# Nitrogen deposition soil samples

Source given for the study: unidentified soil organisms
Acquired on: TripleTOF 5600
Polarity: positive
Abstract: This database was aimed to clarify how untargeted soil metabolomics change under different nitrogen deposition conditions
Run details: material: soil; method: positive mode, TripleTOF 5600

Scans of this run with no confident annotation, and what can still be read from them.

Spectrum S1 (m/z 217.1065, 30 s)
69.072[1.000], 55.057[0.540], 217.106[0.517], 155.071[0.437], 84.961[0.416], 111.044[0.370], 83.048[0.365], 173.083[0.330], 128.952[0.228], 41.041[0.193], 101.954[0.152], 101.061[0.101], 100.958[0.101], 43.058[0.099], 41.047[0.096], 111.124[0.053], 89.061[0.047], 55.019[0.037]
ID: Best ion formula, uncertain: C9H14N4NaO+. Much of the strong signal is not assigned to this ion.

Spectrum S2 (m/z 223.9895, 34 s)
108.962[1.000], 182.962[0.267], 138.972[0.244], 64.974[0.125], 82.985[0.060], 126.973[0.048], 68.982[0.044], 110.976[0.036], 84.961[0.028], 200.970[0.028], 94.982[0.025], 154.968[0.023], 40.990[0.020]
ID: Reads as inorganic or metal-containing ion. Confidence 0.80.

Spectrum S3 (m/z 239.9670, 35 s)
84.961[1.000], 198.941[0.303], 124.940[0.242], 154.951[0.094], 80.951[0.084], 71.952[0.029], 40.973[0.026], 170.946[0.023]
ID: Reads as inorganic or metal-containing ion. Confidence 0.80.

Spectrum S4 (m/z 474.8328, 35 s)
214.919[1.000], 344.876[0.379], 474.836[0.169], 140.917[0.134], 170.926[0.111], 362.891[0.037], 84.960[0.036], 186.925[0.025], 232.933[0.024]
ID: Reads as inorganic or metal-containing ion. Confidence 0.80.

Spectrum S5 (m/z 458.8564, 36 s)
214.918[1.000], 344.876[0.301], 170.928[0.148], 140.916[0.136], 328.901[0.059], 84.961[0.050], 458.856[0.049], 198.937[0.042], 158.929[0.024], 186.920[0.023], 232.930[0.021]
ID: Reads as inorganic or metal-containing ion. Confidence 0.80.

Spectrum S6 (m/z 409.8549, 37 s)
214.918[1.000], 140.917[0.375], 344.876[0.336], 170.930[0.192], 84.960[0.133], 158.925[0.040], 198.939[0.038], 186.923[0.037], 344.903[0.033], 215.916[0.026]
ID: Reads as inorganic or metal-containing ion. Confidence 0.80.

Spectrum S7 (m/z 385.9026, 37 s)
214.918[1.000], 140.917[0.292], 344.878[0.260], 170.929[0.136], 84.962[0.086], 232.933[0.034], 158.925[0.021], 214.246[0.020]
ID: Reads as inorganic or metal-containing ion. Confidence 0.80.

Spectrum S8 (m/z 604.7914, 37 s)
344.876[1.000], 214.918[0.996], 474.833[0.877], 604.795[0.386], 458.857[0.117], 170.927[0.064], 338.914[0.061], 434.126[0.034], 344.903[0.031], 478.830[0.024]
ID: Reads as inorganic or metal-containing ion. Confidence 0.80.

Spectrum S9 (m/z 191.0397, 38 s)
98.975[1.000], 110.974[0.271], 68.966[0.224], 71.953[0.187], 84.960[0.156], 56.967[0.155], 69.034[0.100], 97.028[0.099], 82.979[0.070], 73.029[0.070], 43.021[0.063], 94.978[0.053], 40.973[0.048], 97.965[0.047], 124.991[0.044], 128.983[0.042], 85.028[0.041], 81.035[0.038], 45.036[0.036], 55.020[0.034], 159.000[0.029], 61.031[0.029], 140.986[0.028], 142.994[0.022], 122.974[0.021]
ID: Probably not a sample metabolite as such: calcium adduct ion, CaC6H14NOCl+. Confidence 0.64.

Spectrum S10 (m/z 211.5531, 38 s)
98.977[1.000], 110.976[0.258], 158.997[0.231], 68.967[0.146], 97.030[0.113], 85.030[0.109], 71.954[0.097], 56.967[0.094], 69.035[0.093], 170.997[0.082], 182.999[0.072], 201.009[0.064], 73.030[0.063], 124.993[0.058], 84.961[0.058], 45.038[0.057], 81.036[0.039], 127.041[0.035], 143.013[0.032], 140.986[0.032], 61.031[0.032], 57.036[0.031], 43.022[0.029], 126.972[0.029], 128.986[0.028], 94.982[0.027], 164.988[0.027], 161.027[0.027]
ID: Unassigned.

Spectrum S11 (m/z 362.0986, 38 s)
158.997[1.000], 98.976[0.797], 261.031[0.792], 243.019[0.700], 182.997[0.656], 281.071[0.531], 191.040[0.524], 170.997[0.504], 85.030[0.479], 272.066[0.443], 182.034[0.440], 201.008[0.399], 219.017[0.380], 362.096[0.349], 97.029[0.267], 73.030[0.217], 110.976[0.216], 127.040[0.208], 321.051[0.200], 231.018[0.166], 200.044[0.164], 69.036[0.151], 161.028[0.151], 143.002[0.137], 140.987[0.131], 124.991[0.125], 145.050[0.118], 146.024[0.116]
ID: Neutral losses: C6H10O5 to 200.044, C6H12O6 to 182.034. Low-mass fragments fit 85.030 C4H5O2+.

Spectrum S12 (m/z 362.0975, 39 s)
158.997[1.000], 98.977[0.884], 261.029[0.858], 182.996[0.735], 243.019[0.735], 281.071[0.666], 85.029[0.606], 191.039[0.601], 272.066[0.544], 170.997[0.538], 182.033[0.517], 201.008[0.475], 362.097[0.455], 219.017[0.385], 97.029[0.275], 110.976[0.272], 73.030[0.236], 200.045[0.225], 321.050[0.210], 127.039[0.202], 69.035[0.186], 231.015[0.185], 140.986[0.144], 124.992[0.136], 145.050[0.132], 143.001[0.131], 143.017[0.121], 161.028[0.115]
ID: Neutral losses: C6H10O5 to 200.045, C6H12O6 to 182.033. Low-mass fragments fit 85.029 C4H5O2+, 73.030 C3H5O2+.

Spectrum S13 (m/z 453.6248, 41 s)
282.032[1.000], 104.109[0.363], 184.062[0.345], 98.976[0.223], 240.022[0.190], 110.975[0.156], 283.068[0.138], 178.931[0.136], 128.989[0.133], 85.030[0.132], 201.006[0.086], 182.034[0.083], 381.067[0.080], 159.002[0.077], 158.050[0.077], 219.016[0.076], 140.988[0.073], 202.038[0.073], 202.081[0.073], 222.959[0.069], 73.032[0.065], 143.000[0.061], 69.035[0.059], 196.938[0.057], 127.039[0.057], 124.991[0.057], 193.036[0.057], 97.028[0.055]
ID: Low-mass fragments fit 104.109 C5H14NO+, 69.035 C4H5O+.

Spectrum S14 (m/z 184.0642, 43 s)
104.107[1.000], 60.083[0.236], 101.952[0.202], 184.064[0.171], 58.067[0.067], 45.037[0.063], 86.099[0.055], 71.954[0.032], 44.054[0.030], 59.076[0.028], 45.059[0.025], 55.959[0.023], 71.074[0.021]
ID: [M]+ of C5H14NO4S; best candidate, uncertain: choline sulfate, C[N+](C)(C)CCOS(=O)(=O)[O-]. Likely class: Organic sulfuric acids and derivatives. Confidence 0.69.
Structure candidates for C5H13NO4S [M]+, most likely first: 0.69 choline sulfate, C[N+](C)(C)CCOS(=O)(=O)[O-] | 0.31 none of these
Peak assignments: m/z 104.107 C5H14NO+ | m/z 184.064 C5H14NO4S+ (precursor)

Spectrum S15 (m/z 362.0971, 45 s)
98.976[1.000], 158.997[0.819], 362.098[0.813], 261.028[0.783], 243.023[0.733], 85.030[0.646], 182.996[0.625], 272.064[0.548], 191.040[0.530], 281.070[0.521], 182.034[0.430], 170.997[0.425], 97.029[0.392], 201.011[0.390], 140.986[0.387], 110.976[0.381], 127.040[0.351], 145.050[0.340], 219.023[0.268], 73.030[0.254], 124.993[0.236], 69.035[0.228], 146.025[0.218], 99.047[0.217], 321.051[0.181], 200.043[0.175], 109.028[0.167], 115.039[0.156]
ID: Neutral losses: C6H10O5 to 200.043, C6H12O6 to 182.034. Low-mass fragments fit 85.030 C4H5O2+, 73.030 C3H5O2+, 69.035 C4H5O+.

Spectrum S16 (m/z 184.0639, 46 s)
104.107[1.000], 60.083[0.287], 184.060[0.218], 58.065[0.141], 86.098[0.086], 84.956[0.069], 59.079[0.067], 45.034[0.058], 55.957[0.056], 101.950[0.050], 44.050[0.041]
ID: [M+H]+ of C5H13NO4S, probably choline sulfate, C[N+](C)(C)CCOS(=O)(=O)[O-]. Confidence 0.81.
Structure candidates for C5H13NO4S [M+H]+, most likely first: 0.81 choline sulfate, C[N+](C)(C)CCOS(=O)(=O)[O-] | 0.19 none of these
Peak assignments: m/z 44.050 C2H6N+ | m/z 45.034 C2H5O+ | m/z 58.065 C3H8N+ dimethyliminium | m/z 104.107 C5H14NO+ choline

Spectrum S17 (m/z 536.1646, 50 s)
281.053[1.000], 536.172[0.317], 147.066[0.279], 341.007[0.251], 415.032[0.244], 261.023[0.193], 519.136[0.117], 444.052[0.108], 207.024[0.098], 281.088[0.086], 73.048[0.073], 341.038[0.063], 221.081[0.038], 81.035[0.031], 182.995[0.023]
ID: Reads as siloxane background ion. A better scan would help confirm this. Confidence 0.93.

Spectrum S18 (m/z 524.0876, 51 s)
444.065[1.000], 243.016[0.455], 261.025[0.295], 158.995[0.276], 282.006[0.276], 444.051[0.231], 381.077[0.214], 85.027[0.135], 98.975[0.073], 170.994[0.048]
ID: Ranked ion formulas (unconfirmed): C26H17F3N3O4S+, score 0.34.

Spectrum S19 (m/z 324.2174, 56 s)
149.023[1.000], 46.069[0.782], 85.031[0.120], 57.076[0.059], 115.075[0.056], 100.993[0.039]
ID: C18H30NO4+; most likely C18H26O4 as [M+NH4]+. No structure assigned. Confidence 0.75.
Structure candidates for C18H26O4 [M+NH4]+, most likely first: 0.06 CCCCOC(=O)c1ccccc1C(=O)OCC(CC)CC | 0.05 1-O-butyl 2-O-hexyl benzene-1,2-dicarboxylate, CCCCCCOC(=O)c1ccccc1C(=O)OCCCC | 0.89 none of these
Peak assignments: m/z 115.075 C6H11O2+ | m/z 149.023 C8H5O3+
